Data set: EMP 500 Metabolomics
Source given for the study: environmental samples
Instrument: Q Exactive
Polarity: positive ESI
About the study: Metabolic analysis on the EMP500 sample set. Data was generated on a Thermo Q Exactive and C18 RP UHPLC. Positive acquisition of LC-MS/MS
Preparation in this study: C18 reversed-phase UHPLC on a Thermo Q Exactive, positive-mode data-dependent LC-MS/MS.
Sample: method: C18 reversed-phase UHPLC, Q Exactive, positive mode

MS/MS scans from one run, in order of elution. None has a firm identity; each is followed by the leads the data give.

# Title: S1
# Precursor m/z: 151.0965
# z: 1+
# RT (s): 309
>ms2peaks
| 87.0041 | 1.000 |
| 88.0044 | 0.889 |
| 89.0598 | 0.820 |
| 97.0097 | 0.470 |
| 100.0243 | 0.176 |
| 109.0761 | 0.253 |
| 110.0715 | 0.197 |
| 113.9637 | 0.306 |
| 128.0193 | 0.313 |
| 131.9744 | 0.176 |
Tentative composition C6H15O4+. Much of the strong signal is not assigned to this ion.

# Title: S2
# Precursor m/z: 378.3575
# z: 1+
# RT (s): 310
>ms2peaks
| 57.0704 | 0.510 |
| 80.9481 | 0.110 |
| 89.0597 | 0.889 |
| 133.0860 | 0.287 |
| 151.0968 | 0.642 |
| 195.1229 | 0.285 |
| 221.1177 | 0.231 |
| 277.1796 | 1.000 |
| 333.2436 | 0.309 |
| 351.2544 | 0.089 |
C21H48NO4+; most likely C21H44O4 as [M+NH4]+. No structure assigned. Class: Organooxygen compounds.
Peak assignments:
- 57.0704 C4H9+
- 151.0968 C6H15O4+
Ranked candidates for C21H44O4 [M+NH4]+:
- 48% 2-[2-(2-pentadecoxyethoxy)ethoxy]ethanol, CCCCCCCCCCCCCCCOCCOCCOCCO
- 52% none of these

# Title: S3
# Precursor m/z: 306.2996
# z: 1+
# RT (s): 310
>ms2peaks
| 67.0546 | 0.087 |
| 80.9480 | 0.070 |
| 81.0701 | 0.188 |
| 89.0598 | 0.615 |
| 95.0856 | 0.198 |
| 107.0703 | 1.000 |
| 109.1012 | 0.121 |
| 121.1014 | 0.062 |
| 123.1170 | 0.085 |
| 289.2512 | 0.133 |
Tentative composition C17H40NO3+.
Peak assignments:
- 67.0546 C5H7+
- 81.0701 C6H9+
- 95.0856 C7H11+
- 107.0703 C4H11O3+
- 109.1012 C8H13+
- 121.1014 C9H13+
- 123.1170 C9H15+

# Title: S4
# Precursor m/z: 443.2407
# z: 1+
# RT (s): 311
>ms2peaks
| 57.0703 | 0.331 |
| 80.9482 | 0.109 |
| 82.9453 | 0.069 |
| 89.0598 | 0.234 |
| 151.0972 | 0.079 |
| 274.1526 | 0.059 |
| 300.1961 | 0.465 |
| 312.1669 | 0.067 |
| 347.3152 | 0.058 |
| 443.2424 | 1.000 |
By mass alone: 89.0598 C4H9O2+, 57.0703 C4H9+. Often a marker: 89.0598 (polyethylene glycol unit); isomers are possible. No confident formula. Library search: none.

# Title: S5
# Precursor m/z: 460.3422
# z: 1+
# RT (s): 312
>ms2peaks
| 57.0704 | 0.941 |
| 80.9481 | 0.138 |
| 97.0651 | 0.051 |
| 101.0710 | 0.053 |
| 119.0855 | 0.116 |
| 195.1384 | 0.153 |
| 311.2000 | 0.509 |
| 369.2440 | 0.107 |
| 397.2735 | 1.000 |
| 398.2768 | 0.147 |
C28H46NO4+; most likely C28H42O4 as [M+NH4]+. No structure assigned.
Peak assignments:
- 57.0704 C4H9+
- 97.0651 C6H9O+
- 119.0855 C9H11+
- 195.1384 C12H19O2+
- 397.2735 C26H37O3+

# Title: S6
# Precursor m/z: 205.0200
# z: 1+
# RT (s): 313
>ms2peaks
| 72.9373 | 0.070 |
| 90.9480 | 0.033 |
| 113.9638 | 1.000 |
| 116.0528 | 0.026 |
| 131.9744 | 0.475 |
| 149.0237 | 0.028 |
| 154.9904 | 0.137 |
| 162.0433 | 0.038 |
Reads as inorganic or metal-containing ion.

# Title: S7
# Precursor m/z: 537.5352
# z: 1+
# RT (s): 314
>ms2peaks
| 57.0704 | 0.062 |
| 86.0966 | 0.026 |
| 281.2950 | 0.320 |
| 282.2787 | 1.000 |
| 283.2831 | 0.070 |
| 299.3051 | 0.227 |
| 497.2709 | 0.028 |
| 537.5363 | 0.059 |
Tentatively N-[2-(hexadecanoylamino)ethyl]hexadecanamide, CCCCCCCCCCCCCCCC(=O)NCCNC(=O)CCCCCCCCCCCCCCC or a related isomer (C34H68N2O2, [M+H]+). Class: Fatty Acyls.
Peak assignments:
- 57.0704 C4H9+
- 281.2950 C18H37N2+
- 282.2787 C18H36NO+
- 299.3051 C18H39N2O+
- 537.5363 C34H69N2O2+ precursor
Ranked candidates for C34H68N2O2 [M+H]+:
- 68% N-[2-(hexadecanoylamino)ethyl]hexadecanamide, CCCCCCCCCCCCCCCC(=O)NCCNC(=O)CCCCCCCCCCCCCCC
- 32% none of these

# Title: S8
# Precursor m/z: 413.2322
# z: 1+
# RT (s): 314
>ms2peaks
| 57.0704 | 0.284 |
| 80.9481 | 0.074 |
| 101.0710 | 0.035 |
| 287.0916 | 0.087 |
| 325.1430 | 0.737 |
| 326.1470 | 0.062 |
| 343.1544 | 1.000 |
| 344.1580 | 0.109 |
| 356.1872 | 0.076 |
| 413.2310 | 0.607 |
C25H33O5+; most likely C25H32O5 as [M+H]+. No structure assigned.
Peak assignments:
- 57.0704 C4H9+
- 287.0916 C16H15O5+
- 325.1430 C20H21O4+
- 343.1544 C20H23O5+
- 413.2310 C25H33O5+ precursor

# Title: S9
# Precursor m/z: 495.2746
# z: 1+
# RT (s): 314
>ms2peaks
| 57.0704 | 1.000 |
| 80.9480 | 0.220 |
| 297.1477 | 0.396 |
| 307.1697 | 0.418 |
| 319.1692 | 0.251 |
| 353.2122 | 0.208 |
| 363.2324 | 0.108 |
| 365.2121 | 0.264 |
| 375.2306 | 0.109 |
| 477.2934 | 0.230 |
Tentative composition C30H39O6+.
Peak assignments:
- 57.0704 C4H9+
- 297.1477 C19H21O3+
- 307.1697 C21H23O2+
- 319.1692 C22H23O2+
- 353.2122 C23H29O3+
- 363.2324 C25H31O2+
- 365.2121 C24H29O3+
- 375.2306 C26H31O2+

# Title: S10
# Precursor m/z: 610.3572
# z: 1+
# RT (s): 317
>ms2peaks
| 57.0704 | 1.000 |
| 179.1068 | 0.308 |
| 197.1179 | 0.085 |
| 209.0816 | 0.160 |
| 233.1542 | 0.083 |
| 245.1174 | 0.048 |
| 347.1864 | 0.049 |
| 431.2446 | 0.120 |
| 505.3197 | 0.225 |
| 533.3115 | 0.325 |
C32H52NO10+; most likely C32H48O10 as [M+NH4]+. No structure assigned. This scan alone may not settle the call.
Peak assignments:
- 57.0704 C4H9+
- 179.1068 C11H15O2+
- 197.1179 C11H17O3+
- 209.0816 C11H13O4+
- 233.1542 C15H21O2+
- 245.1174 C15H17O3+
- 347.1864 C20H27O5+
- 431.2446 C25H35O6+
- 533.3115 C30H45O8+

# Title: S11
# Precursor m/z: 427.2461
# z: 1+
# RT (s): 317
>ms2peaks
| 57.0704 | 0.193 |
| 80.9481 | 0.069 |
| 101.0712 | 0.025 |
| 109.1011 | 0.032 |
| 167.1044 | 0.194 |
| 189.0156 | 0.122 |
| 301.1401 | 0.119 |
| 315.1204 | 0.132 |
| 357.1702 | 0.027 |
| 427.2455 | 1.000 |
C24H36NaO5+; most likely C24H36O5 as [M+Na]+. No structure assigned. Class: Benzene and substituted derivatives.
Peak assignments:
- 57.0704 C4H9+
- 109.1011 C8H13+
- 167.1044 C8H16NaO2+
- 189.0156 C8H6NaO4+
- 301.1401 C16H22NaO4+
- 315.1204 C16H20NaO5+
- 427.2455 C24H36NaO5+ precursor
Ranked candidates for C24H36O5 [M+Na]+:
- 14% CCCCC(CC)COC(=O)c1ccccc1C(=O)OCC(CC)CCC(C)=O (in silico)
- 12% 2-O-octanoyl 1-O-octyl benzene-1,2-dicarboxylate, CCCCCCCCOC(=O)c1ccccc1C(=O)OC(=O)CCCCCCC
- 74% none of these

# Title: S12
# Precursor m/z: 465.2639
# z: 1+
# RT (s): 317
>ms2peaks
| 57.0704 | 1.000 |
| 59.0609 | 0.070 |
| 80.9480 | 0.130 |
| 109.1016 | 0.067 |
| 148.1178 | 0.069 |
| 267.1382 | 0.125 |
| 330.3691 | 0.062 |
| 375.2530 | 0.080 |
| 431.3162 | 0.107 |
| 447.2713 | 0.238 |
By mass alone: 109.1016 C8H13+, 59.0609 C2H7N2+, 57.0704 C4H9+. No confident formula. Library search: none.

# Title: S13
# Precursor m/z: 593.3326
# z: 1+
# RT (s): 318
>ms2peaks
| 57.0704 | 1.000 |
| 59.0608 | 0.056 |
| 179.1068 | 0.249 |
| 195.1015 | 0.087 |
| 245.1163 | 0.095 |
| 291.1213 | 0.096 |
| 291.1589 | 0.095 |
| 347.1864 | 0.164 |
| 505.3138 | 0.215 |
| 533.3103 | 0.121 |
Tentative composition C32H49O10+. This ion alone may not settle the call.
Peak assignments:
- 57.0704 C4H9+
- 179.1068 C11H15O2+
- 195.1015 C11H15O3+
- 245.1163 C15H17O3+
- 291.1589 C17H23O4+
- 347.1864 C20H27O5+
- 533.3103 C30H45O8+

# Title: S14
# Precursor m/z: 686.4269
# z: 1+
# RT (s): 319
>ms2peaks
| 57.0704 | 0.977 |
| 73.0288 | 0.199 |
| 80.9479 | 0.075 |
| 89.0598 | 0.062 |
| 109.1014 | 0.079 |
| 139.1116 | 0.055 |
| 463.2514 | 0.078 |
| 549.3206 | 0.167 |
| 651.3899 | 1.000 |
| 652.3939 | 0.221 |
Precursor loses H2O + NH3 to 651.3899. By mass alone: 109.1014 C8H13+, 89.0598 C4H9O2+, 73.0288 C3H5O2+, 57.0704 C4H9+. No confident formula. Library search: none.

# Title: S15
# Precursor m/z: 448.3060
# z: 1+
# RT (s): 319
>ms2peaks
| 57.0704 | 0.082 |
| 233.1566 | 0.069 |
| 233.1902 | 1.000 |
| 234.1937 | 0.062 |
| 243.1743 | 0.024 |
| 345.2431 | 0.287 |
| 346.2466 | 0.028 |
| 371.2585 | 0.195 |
C26H42NO5+; most likely C26H38O5 as [M+NH4]+. No structure assigned.
Peak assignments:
- 57.0704 C4H9+
- 233.1902 C16H25O+
- 345.2431 C22H33O3+
- 371.2585 C24H35O3+
